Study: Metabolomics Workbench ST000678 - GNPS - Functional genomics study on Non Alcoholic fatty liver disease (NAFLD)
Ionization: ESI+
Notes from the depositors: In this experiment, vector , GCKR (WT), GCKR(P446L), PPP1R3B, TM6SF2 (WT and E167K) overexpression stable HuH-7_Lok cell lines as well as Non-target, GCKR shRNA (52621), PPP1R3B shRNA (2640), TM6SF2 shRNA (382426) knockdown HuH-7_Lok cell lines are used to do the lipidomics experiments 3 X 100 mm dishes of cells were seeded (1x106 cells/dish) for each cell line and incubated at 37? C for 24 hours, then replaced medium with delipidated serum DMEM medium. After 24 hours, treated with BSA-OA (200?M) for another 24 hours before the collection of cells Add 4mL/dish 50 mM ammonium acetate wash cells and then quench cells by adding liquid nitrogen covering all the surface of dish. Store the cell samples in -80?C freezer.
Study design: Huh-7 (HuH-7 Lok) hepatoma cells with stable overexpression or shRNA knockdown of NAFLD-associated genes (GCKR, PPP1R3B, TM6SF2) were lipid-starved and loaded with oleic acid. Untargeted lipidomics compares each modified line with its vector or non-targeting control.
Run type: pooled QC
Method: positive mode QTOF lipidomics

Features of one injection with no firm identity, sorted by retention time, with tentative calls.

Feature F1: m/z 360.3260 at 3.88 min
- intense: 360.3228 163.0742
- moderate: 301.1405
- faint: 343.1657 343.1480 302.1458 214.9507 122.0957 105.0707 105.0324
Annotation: Ion formula probably C22H43NNaO+. Another ion of the same compound would help confirm this.

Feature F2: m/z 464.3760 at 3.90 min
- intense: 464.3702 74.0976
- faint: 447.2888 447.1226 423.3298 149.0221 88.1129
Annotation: Ion formula probably C28H50NO4+. This scan alone may not settle the call.

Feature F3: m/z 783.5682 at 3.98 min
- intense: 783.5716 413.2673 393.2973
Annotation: Ion C46H80NaO8+, likely [M+Na]+ of C46H80O8; structure open. Estimated probability 0.83.

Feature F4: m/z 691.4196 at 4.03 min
- intense: 691.4163 [C40H60NaO8+ (precursor)] 413.2661 301.1400 [C16H22NaO4+]
Annotation: Ion formula probably C40H60NaO8+. Estimated probability 0.50.

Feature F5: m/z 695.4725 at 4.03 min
- intense: 695.4753 [C40H63N4O6+ (precursor)] 678.4481 [C40H60N3O6+ loss of NH3] 219.1735 [C15H23O+]
- moderate: 580.5402
- faint: 622.3802 460.2863 242.1128 [C10H16N3O4+]
Annotation: Ion formula probably C40H63N4O6+. Estimated probability 0.67.

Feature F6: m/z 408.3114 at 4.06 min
- intense: 149.0227 [C8H5O3+]
- moderate: 391.2834 [C24H39O4+ loss of NH3] 279.1587 [C16H23O4+] 167.0334 [C8H7O4+]
- faint: 261.1479 113.1323 [C8H17+] 71.0872
Annotation: Ion C24H42NO4+, likely [M+NH4]+ of C24H38O4; structure open. Likely class: Benzene and substituted derivatives. Estimated probability 0.87.
Candidates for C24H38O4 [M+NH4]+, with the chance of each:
0.30 Bis(2-ethylhexyl) terephthalate, CCCCC(CC)COC(=O)c1ccc(C(=O)OCC(CC)CCCC)cc1
0.09 bis(2-ethylhexyl) benzene-1,3-dicarboxylate, CCCCC(CC)COC(=O)c1cccc(C(=O)OCC(CC)CCCC)c1
0.06 dioctyl benzene-1,4-dicarboxylate, CCCCCCCCOC(=O)c1ccc(C(=O)OCCCCCCCC)cc1
0.04 bis(6-methylheptyl) benzene-1,3-dicarboxylate, CC(C)CCCCCOC(=O)c1cccc(C(=O)OCCCCCC(C)C)c1
0.04 dioctyl benzene-1,3-dicarboxylate, CCCCCCCCOC(=O)c1cccc(C(=O)OCCCCCCCC)c1
0.47 none of these

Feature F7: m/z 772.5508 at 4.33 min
- intense: 772.5495 [C42H79NO9P+ (precursor)]
- moderate: 754.5357 [C42H77NO8P+ loss of H2O] 184.0739 [C5H15NO4P+]
- faint: 737.5638 737.4565 631.5020 589.4910
Annotation: A weak lead: PC 34:3;O, C42H78NO9P, [M+H]+. Another ion of the same compound would help confirm this. Estimated probability 0.63.

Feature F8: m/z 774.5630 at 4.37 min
- intense: 774.5629 [C42H81NO9P+ (precursor)]
- moderate: 756.5535 [C42H79NO8P+ loss of H2O] 184.0723 [C5H15NO4P+]
- faint: 615.4924 [C39H68O3P+]
Annotation: Probably PC 34:2;O, C42H80NO9P, as [M+H]+. Estimated probability 0.74.

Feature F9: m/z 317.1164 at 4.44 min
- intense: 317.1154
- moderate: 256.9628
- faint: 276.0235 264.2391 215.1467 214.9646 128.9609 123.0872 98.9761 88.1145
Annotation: Unassigned.

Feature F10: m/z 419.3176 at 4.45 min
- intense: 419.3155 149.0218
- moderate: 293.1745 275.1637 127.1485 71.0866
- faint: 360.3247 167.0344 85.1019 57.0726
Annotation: Ion formula C26H43O4+; adduct and structure open. This scan alone may not settle the call.

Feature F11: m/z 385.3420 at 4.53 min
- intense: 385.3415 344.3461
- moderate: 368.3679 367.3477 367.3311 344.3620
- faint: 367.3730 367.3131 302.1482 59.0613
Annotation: Ion formula probably C22H45N2O3+. This scan alone may not settle the call.

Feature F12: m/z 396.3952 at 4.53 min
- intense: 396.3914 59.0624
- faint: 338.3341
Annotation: Ion formula probably C24H50N3O+. Another ion of the same compound would help confirm this.

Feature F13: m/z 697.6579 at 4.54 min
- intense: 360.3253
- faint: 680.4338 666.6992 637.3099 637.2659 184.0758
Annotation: Ion formula C44H86N2NaO2+; adduct and structure open. This scan alone may not settle the call. Estimated probability 0.92.

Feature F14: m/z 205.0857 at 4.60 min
- intense: 149.0229 [C8H5O3+ (*C(=O)c1ccccc1C(=O)O)]
- faint: 205.0838 [C12H13O3+ (precursor)] 170.0920 121.0259
Annotation: [M+H-H2O]+ of C12H14O4, probably Monobutyl phthalate, CCCCOC(=O)c1ccccc1C(=O)O. Likely class: Benzene and substituted derivatives. This scan alone may not settle the call. Estimated probability 0.73.
Candidates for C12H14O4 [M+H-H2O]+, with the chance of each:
0.73 Monobutyl phthalate, CCCCOC(=O)c1ccccc1C(=O)O
0.27 none of these

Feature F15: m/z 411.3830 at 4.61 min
- intense: 411.3836 [C26H51O3+ (precursor)] 109.1020 [C8H13+]
- moderate: 393.3755 127.1120 [C8H15O+]
- faint: 375.2982 301.1536 267.2615 132.1407 88.1118 67.0546 [C5H7+]
Annotation: Ion formula probably C26H51O3+. This scan alone may not settle the call. Estimated probability 0.76.

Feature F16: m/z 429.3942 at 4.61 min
- intense: 411.3837 [C26H51O3+ loss of H2O] 393.3783 109.1018 [C8H13+]
- moderate: 429.3944 [C26H53O4+ (precursor)] 59.0628
- faint: 383.3304 249.0690 181.0129 180.9952 127.1105
Annotation: Ion formula probably C26H53O4+. Another ion of the same compound would help confirm this. Estimated probability 0.75.

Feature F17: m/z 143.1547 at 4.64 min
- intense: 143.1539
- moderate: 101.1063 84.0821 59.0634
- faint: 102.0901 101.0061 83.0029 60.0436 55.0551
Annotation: Ion C8H19N2+, likely [M+H]+ of C8H18N2; structure open.

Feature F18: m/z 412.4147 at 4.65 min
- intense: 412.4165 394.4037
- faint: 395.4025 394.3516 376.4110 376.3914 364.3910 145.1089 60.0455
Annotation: Losses from the precursor: H2O to 394.4037. Formula candidates: C26H54NO2+, score 0.95. If right, neutral C26H53NO2, [M+H]+. Assuming C26H54NO2+: assigned ions: 394.4037 C26H52NO+, 376.3914 C26H50N+, 364.3910 C25H50N+.

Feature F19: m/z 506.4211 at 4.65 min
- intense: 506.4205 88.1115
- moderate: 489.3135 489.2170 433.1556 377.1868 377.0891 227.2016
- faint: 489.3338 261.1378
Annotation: By mass alone: 88.1115 C5H14N+.

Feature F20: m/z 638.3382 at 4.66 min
- intense: 621.3096 [C33H51O7P2+ loss of NH3] 565.2474 [C29H43O7P2+ loss of C4H11N]
- moderate: 638.3356 [C33H54NO7P2+ (precursor)] 509.1847 [C25H35O7P2+] 453.1231 [C21H27O7P2+] 335.1773
- faint: 279.1148 271.2062 [C19H27O+] 223.0518 [C11H12O3P+] 215.1430
Annotation: Ion formula probably C33H54NO7P2+. Estimated probability 0.59.
Candidates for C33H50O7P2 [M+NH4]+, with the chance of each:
0.39 CC(C)(C)c1ccc(OP2OCC3(CO2)COP(=O)(Oc2ccc(C(C)(C)C)cc2C(C)(C)C)OC3)c(C(C)(C)C)c1
0.61 none of these

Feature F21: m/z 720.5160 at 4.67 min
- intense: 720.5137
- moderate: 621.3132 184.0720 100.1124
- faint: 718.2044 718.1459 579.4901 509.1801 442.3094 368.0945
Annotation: By mass alone: 100.1124 C6H14N+.

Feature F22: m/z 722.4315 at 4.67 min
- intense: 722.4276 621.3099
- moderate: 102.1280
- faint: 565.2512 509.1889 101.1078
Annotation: By mass alone: 102.1280 C6H16N+, 101.1078 C5H13N2+. Formula candidates: C35H64NO14+, score 0.26.

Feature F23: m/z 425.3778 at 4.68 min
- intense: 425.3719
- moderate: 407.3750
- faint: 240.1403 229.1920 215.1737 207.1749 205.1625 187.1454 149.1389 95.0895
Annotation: By mass alone: 149.1389 C5H17N4O+.

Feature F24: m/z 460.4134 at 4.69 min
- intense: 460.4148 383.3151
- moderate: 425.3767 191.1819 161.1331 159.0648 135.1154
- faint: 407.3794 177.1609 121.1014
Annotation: Ion formula C30H54NO2+; adduct and structure open. This scan alone may not settle the call.

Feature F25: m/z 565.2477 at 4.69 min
- intense: 565.2485 [C29H43O7P2+ (precursor)] 509.1852 [C25H35O7P2+ loss of C4H8]
- moderate: 453.1177 223.0518 [C11H12O3P+]
- faint: 397.0596 [C17H19O7P2+] 335.1786 297.1263 279.1149 271.2051 [C19H27O+] 215.1413
Annotation: Ion formula probably C29H43O7P2+. Estimated probability 0.58.

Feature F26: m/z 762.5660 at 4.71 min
- intense: 762.5560 [C41H81NO9P+ (precursor)]
- moderate: 311.2585 [C19H35O3+] 184.0728 [C5H15NO4P+]
- faint: 745.5312 745.4944 744.5566 [C41H79NO8P+ loss of H2O] 603.5273 547.4747 337.2715 [C21H37O3+] 309.2381
Annotation: A weak lead: PS O-35:1, C41H80NO9P, [M+H]+. Estimated probability 0.58.

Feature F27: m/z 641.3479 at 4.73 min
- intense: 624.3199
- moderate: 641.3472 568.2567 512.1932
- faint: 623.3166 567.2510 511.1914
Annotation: Losses from the precursor: NH3 to 624.3199. Formula candidates: C41H45N4O3+, score 0.33.

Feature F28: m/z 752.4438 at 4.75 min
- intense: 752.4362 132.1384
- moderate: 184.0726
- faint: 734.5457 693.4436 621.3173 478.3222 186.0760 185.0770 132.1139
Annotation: By mass alone: 132.1384 C7H18NO+, 132.1139 C5H14N3O+.

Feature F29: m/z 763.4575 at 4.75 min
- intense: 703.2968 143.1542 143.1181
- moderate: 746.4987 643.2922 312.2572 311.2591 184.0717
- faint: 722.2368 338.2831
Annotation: By mass alone: 143.1542 C8H19N2+, 143.1181 C7H15N2O+.

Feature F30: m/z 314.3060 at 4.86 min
- intense: 314.3027 [C19H40NO2+ (precursor)] 297.2781 [C19H37O2+ loss of NH3]
- moderate: 297.2415 279.2299 265.2532 [C18H33O+ loss of CH7NO] 247.2421 [C18H31+ loss of CH9NO2] 150.0252 149.0224 91.0548 [C7H7+]
- faint: 206.0882
Annotation: A weak lead: FA 18:1 methyl ester, C19H36O2, [M+NH4]+. This scan alone may not settle the call. Estimated probability 0.67.

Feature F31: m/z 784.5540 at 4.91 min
- intense: 784.5443 [C43H79NO9P+ (precursor)]
- moderate: 643.5284 [C41H71O5+] 625.5187
- faint: 766.5381 [C43H77NO8P+ loss of H2O] 726.5017 [C40H73NO8P+ loss of C3H6O] 726.3206 725.4554 601.4832 [C38H65O5+] 339.2877 [C21H39O3+] 184.0744 [C12H10NO+]
Annotation: Ion formula probably C43H79NO9P+. Likely class: Glycerophospholipids. Estimated probability 0.87.

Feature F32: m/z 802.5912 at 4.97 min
- intense: 802.5925 [C44H85NO9P+ (precursor)]
- moderate: 784.5853 [C44H83NO8P+ loss of H2O] 184.0724 [C5H15NO4P+]
Annotation: Ion formula probably C44H85NO9P+. Estimated probability 0.63.

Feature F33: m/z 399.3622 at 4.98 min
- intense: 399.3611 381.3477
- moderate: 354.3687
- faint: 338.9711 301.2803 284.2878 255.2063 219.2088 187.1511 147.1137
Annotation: Ion C28H47O+, likely [M+H]+ of C28H46O; structure open.

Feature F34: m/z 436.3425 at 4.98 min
- intense: 436.3425 [C26H46NO4+ (precursor)] 419.3158 [C26H43O4+ loss of NH3] 391.2869 149.0223 [C8H5O3+]
- moderate: 394.3334 [C24H44NO3+ loss of C2H2O] 275.1675 167.0328 [C8H7O4+]
- faint: 279.1496 261.1551 71.0880
Annotation: Ion C26H46NO4+, likely [M+NH4]+ of C26H42O4; structure open. This scan alone may not settle the call. Estimated probability 0.88.
